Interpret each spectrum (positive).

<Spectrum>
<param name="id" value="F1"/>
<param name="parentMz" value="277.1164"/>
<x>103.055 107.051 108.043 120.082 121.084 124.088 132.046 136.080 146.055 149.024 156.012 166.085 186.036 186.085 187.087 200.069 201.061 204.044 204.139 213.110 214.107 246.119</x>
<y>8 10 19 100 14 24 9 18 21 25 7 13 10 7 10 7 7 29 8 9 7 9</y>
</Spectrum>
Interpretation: Ion formula probably C14H17N2O4+. A better scan would help confirm this. Retention time: 172 s.

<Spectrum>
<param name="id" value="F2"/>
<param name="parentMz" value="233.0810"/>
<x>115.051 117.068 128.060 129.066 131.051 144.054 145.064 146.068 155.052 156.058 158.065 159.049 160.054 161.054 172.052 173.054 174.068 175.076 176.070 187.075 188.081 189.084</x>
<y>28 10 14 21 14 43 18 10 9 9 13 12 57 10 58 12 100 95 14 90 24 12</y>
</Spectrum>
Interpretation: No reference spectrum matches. Candidate ion formulas, none certain: C13H13O4+ (score 0.95, explains 39%). The first would be C13H12O4 as [M+H]+. Under C13H13O4+: fragment formulas: 187.075 C12H11O2+, 175.076 C11H11O2+, 145.064 C10H9O+. Neutral losses: CH2O2 to 187.075. Retention time: 198 s.

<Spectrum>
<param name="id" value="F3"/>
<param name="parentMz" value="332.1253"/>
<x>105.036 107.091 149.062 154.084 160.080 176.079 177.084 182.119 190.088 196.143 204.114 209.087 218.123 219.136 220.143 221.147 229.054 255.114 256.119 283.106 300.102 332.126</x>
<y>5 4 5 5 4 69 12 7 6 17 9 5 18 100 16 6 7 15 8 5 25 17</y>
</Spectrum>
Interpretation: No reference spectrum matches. No formula scored well. Retention time: 199 s.

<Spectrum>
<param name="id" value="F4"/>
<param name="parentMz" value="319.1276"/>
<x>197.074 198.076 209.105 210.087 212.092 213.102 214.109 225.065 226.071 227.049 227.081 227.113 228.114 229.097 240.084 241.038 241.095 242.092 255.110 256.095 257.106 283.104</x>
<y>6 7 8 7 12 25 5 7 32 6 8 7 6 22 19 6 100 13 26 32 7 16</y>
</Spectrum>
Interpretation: Ion C16H19N2O5+, likely [M+H]+ of C16H18N2O5; structure open. Retention time: 200 s.
Candidates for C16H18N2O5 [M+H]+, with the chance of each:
- 9% C=CC1=C(C)C(O)(C=C2NC(=O)C(CCC(=O)O)=C2C)NC1=O
- 8% C=CC1=C(C)C(=O)NC1(O)C=C1NC(=O)C(CCC(=O)O)=C1C
- 5% C=CC1=C(C)C(=O)NC1=CC1(O)NC(=O)C(CCC(=O)O)=C1C
- 78% something else
Peak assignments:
- 198.076 C9H12NO4+ (C7H7NO lost)
- 209.105 C14H13N2+ (C2H6O5 lost)
- 212.092 C10H14NO4+ (C6H5NO lost)
- 213.102 C13H13N2O+ (C3H6O4 lost)
- 225.065 C13H9N2O2+ (C3H10O3 lost)
- 226.071 C10H12NO5+ (C6H7N lost)
- 227.081 C13H11N2O2+ (C3H8O3 lost)
- 229.097 C13H13N2O2+ (C3H6O3 lost)
- 240.084 C11H14NO5+ (C5H5N lost)
- 241.095 C14H13N2O2+ (C2H6O3 lost)
- 242.092 C15H14O3+•
- 255.110 C12H17NO5+•
- 256.095 C15H14NO3+ (CH5NO2 lost)

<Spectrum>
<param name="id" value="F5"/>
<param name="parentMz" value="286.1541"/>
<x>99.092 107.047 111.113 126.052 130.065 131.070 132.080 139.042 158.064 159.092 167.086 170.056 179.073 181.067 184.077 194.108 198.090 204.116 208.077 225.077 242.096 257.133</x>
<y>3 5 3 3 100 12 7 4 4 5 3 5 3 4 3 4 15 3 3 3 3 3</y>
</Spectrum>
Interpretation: Ion formula probably C16H20N3O2+. Likely class: Indoles and derivatives. Retention time: 203 s.
Peak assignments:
- 130.065 C9H8N+ (C7H12N2O2 lost)
- 132.080 C9H10N+ (C7H10N2O2 lost)
- 159.092 C10H11N2+ (C6H9NO2 lost)
- 198.090 C13H12NO+ (C3H8N2O lost)

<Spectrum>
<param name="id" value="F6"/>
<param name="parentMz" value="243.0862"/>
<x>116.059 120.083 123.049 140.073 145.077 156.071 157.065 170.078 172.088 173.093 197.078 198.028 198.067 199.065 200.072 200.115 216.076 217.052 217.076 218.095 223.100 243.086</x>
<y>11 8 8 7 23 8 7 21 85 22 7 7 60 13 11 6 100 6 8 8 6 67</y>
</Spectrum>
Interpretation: [M+H]+ of C12H10N4O2, probably lumichrome, Cc1cc2nc3[nH]c(=O)[nH]c(=O)c3nc2cc1C. Likely class: Pteridines and derivatives. A better scan would help confirm this. Retention time: 205 s.
Candidates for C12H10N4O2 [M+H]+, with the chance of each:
- 83% lumichrome, Cc1cc2nc3[nH]c(=O)[nH]c(=O)c3nc2cc1C
- 17% something else
Peak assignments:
- 145.077 C9H9N2+ (C3H2N2O2 lost)
- 198.067 C11H8N3O+ (CH3NO lost)
- 216.076 C11H10N3O2+ (HCN lost)
- 243.086 precursor

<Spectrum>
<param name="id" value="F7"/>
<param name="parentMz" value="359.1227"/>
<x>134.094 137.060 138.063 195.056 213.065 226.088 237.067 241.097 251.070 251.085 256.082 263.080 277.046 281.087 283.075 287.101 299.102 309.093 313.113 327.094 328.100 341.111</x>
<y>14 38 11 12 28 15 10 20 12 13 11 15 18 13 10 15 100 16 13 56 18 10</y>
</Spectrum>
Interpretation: Ion formula probably C18H19N2O6+. Retention time: 207 s.
Peak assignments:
- 137.060 C8H9O2+
- 195.056 C12H7N2O+ (C6H12O5 lost)
- 213.065 C12H9N2O2+ (C6H10O4 lost)
- 241.097 C14H13N2O2+ (C4H6O4 lost)
- 251.070 C16H11O3+ (C2H8N2O3 lost)
- 256.082 C11H14NO6+ (C7H5N lost)
- 263.080 C16H11N2O2+ (C2H8O4 lost)
- 277.046 C12H9N2O6+ (C6H10 lost)
- 281.087 C13H15NO6+•
- 287.101 C15H15N2O4+ (C3H4O2 lost)
- 299.102 C16H15N2O4+ (C2H4O2 lost)
- 341.111 C18H17N2O5+ (H2O lost)

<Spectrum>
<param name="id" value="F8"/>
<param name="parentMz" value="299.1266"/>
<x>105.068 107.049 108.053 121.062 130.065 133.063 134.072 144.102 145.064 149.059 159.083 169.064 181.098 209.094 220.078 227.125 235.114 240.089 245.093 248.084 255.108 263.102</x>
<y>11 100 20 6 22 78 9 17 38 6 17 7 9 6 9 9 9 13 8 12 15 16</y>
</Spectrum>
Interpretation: Composition C18H19O4+; not identified further. A better scan would help confirm this. Retention time: 218 s.
Candidates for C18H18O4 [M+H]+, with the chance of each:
- 10% Enterolactone, O=C1OCC(Cc2cccc(O)c2)C1Cc1cccc(O)c1
- 6% 3,4-bis[(4-hydroxyphenyl)methyl]oxolan-2-one, O=C1OCC(Cc2ccc(O)cc2)C1Cc1ccc(O)cc1
- 84% something else
Peak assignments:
- 105.068 C8H9+ (C10H10O4 lost)
- 107.049 C7H7O+ (C11H12O3 lost)
- 133.063 C9H9O+ (C9H10O3 lost)
- 145.064 C10H9O+ (C8H10O3 lost)
- 149.059 C9H9O2+ (C9H10O2 lost)
- 169.064 C12H9O+ (C6H10O3 lost)
- 209.094 C15H13O+ (C3H6O3 lost)

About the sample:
Source given for the study: animalia
MS platform: maXis
Preparation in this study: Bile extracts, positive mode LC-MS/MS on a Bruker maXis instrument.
Material: bile
Method: positive mode LC-MS/MS, maXis
Data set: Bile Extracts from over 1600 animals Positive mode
